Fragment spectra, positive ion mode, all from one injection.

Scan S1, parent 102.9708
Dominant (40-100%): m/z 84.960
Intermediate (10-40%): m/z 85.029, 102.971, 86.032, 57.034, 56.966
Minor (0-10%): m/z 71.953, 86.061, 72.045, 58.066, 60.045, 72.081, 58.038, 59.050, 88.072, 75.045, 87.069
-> Reads as inorganic or metal-containing ion. This scan alone may not settle the call. RT 0.6 min.

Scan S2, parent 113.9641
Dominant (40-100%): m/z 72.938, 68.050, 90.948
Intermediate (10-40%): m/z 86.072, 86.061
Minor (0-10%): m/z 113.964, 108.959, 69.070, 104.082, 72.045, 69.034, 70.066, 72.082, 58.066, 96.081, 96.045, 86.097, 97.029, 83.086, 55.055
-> Likely iron adduct ion: FeC2H4NO+. RT 0.6 min.

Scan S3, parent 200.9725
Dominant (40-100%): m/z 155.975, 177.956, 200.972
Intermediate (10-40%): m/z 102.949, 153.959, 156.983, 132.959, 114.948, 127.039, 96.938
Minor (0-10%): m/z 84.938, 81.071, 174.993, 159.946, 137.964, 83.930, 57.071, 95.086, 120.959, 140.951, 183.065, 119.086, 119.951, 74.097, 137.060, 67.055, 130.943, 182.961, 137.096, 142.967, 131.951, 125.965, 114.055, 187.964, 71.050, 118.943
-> Reads as inorganic or metal-containing ion. RT 0.6 min.

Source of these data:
Sample origin: Homo sapiens
Study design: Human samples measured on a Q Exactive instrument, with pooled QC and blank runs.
Method: Q Exactive
Study: data grenoble-08-06-2020-blabla
MassIVE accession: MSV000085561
